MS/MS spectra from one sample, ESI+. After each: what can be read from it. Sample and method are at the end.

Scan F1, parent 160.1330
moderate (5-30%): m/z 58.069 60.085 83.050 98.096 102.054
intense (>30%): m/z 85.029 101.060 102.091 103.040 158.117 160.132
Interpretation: The ion is C8H18NO2+. (p = 1.00). RT = 0.3 min.
Peaks: m/z 83.050 C5H7O+ loss of C3H11NO | m/z 85.029 C4H5O2+ loss of C4H13N | m/z 98.096 C6H12N+ loss of C2H6O2 | m/z 101.060 C5H9O2+ loss of C3H9N | m/z 102.054 C4H8NO2+ loss of C4H10 | m/z 102.091 C5H12NO+ loss of C3H6O | m/z 160.132 precursor

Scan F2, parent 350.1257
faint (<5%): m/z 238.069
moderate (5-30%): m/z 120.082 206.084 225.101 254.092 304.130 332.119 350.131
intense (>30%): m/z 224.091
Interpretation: No formula scored well. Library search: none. RT = 1.1 min

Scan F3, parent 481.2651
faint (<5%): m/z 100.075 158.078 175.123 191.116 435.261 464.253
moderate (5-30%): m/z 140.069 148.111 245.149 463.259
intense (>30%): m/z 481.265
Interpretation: Losses from the precursor: H2O to 463.259, CH2O2 to 435.261. No formula scored well. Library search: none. RT = 2.9 min

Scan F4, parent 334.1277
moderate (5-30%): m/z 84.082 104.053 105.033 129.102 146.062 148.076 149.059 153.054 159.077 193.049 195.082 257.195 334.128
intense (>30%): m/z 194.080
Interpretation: Ion C17H20NO6+, likely [M+H]+ of C17H19NO6; structure open. This scan alone may not settle the call. (p = 0.84). RT = 3.5 min.
Peaks: m/z 84.082 C5H10N+ | m/z 105.033 C7H5O+ | m/z 148.076 C9H10NO+ loss of C8H10O5 | m/z 149.059 C9H9O2+ loss of C8H11NO4 | m/z 153.054 C8H9O3+ loss of C9H11NO3 | m/z 193.049 C10H9O4+ loss of C7H11NO2 | m/z 194.080 C10H12NO3+ loss of C7H8O3 | m/z 334.128 precursor

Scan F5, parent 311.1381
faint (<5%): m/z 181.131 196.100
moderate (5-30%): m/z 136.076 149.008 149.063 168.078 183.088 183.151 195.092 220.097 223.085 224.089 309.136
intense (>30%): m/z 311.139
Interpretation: Ion C18H19N2O3+, likely [M+H]+ of C18H18N2O3; structure open. (p = 0.70). RT = 3.6 min.
Peaks: m/z 136.076 C8H10NO+ loss of C10H9NO2 | m/z 168.078 C12H10N+ loss of C6H9NO3 | m/z 195.092 C13H11N2+ loss of C5H8O3 | m/z 220.097 C12H14NO3+ loss of C6H5N | m/z 223.085 C14H11N2O+ loss of C4H8O2 | m/z 311.139 precursor

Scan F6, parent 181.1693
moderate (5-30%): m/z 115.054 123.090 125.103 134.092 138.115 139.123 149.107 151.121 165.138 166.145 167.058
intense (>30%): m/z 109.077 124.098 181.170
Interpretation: Tentative composition C11H21N2+. This spectrum alone may not be enough to confirm it. (p = 0.66). RT = 3.7 min.
Ranked candidates for C11H20N2 [M+H]+: 2,5-bis(2-methylpropyl)-1H-imidazole, CC(C)Cc1cnc(CC(C)C)[nH]1 0.05 | 2,5-dibutyl-1H-imidazole, CCCCc1cnc(CCCC)[nH]1 0.05 | something else 0.90
Peaks: m/z 109.077 C6H9N2+ loss of C5H12 | m/z 123.090 C7H11N2+ loss of C4H10 | m/z 139.123 C8H15N2+ loss of C3H6 | m/z 151.121 C9H15N2+ loss of C2H6 | m/z 165.138 C10H17N2+ loss of CH4 | m/z 181.170 precursor

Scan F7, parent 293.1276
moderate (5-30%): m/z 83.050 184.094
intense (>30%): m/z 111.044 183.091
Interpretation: Tentative composition C18H17N2O2+. (p = 0.86). RT = 3.8 min.
Peaks: m/z 83.050 C5H7O+ | m/z 111.044 C6H7O2+ loss of C12H10N2 | m/z 183.091 C12H11N2+ loss of C6H6O2

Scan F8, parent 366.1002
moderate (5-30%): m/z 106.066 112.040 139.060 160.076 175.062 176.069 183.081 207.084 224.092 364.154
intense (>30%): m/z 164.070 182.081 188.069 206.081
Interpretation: Formula candidates: C13H20NO11+, score 0.52. Under C13H20NO11+: main product ions: 224.092 C11H14NO4+, 206.081 C11H12NO3+, 188.069 C11H10NO2+, 182.081 C9H12NO3+, 176.069 C10H10NO2+, 164.070 C9H10NO2+, 160.076 C10H10NO+, 139.060 C4H11O5+, 112.040 C5H6NO2+, 106.066 C7H8N+. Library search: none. RT = 3.9 min

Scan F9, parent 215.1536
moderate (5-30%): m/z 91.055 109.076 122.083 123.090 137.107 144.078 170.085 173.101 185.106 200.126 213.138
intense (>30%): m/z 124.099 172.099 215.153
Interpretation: Tentative composition C14H19N2+. (p = 0.59). RT = 4.0 min.
Peaks: m/z 91.055 C7H7+ loss of C7H12N2 | m/z 109.076 C6H9N2+ loss of C8H10 | m/z 123.090 C7H11N2+ loss of C7H8 | m/z 137.107 C8H13N2+ loss of C6H6 | m/z 185.106 C12H13N2+ loss of C2H6 | m/z 215.153 precursor

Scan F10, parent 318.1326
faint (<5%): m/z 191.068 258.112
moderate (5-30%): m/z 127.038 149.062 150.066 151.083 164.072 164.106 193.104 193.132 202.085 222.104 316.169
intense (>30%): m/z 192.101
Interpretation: Ion C17H20NO5+, likely [M+H]+ of C17H19NO5; structure open. This scan alone may not settle the call. (p = 0.91). RT = 4.1 min.
Peaks: m/z 127.038 C6H7O3+ loss of C11H13NO2 | m/z 164.106 C10H14NO+ loss of C7H6O4 | m/z 191.068 C11H11O3+ loss of C6H9NO2 | m/z 192.101 C11H14NO2+ loss of C6H6O3 | m/z 202.085 C12H12NO2+ loss of C5H8O3 | m/z 258.112 C15H16NO3+ loss of C2H4O2

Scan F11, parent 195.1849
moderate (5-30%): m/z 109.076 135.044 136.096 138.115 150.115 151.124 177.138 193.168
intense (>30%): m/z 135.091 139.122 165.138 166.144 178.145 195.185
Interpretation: The ion is C12H23N2+. This scan alone may not settle the call. (p = 0.96). RT = 4.2 min.
Peaks: m/z 109.076 C6H9N2+ loss of C6H14 | m/z 139.122 C8H15N2+ loss of C4H8 | m/z 151.124 C9H15N2+ loss of C3H8 | m/z 165.138 C10H17N2+ loss of C2H6 | m/z 195.185 precursor

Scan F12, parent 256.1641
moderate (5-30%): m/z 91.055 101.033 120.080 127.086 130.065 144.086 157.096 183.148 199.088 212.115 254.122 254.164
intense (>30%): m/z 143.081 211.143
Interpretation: Losses from the precursor: CH3NO to 211.143. Formula candidates: C12H22N3O3+, score 0.20. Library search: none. RT = 4.3 min

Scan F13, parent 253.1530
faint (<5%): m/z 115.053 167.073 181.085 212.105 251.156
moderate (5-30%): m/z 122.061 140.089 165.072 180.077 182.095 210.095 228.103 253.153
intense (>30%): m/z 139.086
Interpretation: Formula candidates: C13H21N2O3+, score 0.21. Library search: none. RT = 4.5 min

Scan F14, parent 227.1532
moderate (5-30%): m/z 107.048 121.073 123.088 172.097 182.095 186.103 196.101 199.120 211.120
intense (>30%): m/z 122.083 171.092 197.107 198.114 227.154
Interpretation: Ion C15H19N2+, likely [M+H]+ of C15H18N2; structure open. (p = 0.83). RT = 4.5 min.
Peaks: m/z 171.092 C11H11N2+ loss of C4H8 | m/z 182.095 C13H12N+ loss of C2H7N | m/z 197.107 C13H13N2+ loss of C2H6 | m/z 211.120 C14H15N2+ loss of CH4 | m/z 227.154 precursor

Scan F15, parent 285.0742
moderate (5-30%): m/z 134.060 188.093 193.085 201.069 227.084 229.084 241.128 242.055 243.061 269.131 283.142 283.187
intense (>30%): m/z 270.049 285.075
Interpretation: Tentative composition C16H13O5+. RT = 4.5 min

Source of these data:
Source given for the study: food metagenome
MS platform: maXis
Study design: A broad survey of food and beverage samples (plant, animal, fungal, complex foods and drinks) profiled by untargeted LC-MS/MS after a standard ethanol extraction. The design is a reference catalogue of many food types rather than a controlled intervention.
Material: Beef_shortribs_cooked_NS_as_to_fat_eaten
Setting: solid material, frozen
Extract: ethanol-water (19:1)
Method: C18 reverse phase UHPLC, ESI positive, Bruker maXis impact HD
Data set: GFOP - Food - Beverage - Data set 1
